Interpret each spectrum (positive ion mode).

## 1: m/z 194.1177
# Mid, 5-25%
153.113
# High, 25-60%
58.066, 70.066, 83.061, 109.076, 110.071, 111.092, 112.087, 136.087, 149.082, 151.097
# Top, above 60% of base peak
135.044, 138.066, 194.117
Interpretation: Ion formula C11H16NO2+; adduct and structure open. This scan alone may not settle the call. Retention 5.4 min.

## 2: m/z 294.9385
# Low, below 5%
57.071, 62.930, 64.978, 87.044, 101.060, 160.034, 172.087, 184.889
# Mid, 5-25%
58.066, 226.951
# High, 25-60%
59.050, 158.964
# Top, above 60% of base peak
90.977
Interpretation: Probably not a sample metabolite as such: salt cluster ion, C4H4O8Na5+. Estimated probability 0.91. Retention 5.4 min.

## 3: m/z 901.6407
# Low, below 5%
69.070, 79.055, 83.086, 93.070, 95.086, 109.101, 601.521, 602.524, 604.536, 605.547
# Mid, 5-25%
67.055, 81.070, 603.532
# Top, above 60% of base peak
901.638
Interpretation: Fragments with one fitting formula: 109.101 C8H13+, 95.086 C7H11+, 93.070 C7H9+, 83.086 C6H11+, 81.070 C6H9+, 79.055 C6H7+, 69.070 C5H9+, 67.055 C5H7+. Retention 5.4 min.

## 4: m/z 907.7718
# Mid, 5-25%
69.070 [C5H9+], 79.055 [C6H7+], 83.086 [C6H11+], 93.070 [C7H9+], 95.086 [C7H11+], 107.086 [C8H11+], 109.101 [C8H13+], 111.118 [C8H15+], 135.117 [C10H15+], 158.963, 283.018
# High, 25-60%
67.055 [C5H7+], 81.070 [C6H9+]
# Top, above 60% of base peak
907.772 [C57H104NaO6+ precursor]
Interpretation: Tentative composition C57H104NaO6+. This spectrum alone may not be enough to confirm it. Estimated probability 0.64. Retention 5.4 min.

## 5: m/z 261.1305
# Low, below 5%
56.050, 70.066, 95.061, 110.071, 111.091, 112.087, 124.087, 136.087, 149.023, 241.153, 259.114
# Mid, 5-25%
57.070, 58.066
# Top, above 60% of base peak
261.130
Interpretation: Fragments with one fitting formula: 136.087 C7H10N3+, 124.087 C6H10N3+, 112.087 C5H10N3+, 111.091 C6H11N2+, 110.071 C5H8N3+, 95.061 C5H7N2+, 58.066 C3H8N+, 57.070 C4H9+, 56.050 C3H6N+. Tentative formulas, best first: C8H17N6O4+, score 0.13. Retention 5.4 min.

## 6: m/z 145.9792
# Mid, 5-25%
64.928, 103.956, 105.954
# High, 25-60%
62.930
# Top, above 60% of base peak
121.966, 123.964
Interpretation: Likely inorganic or metal-containing ion. Estimated probability 0.80. Retention 5.5 min.

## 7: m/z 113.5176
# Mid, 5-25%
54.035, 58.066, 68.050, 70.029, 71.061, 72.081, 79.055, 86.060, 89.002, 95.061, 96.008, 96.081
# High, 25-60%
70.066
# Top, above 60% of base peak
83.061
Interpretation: Not annotated. Retention 5.5 min.

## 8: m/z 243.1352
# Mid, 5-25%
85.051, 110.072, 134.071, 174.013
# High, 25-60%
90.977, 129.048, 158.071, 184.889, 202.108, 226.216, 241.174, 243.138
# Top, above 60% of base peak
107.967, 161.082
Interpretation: Fragments with one fitting formula: 161.082 C8H9N4+, 158.071 C9H8N3+, 134.071 C7H8N3+, 110.072 C5H8N3+. Retention 5.5 min.

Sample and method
Instrument: Q Exactive Plus
Preparation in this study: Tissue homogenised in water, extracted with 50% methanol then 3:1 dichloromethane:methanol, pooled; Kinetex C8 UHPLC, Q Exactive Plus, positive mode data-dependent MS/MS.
Run type: pooled QC
Method: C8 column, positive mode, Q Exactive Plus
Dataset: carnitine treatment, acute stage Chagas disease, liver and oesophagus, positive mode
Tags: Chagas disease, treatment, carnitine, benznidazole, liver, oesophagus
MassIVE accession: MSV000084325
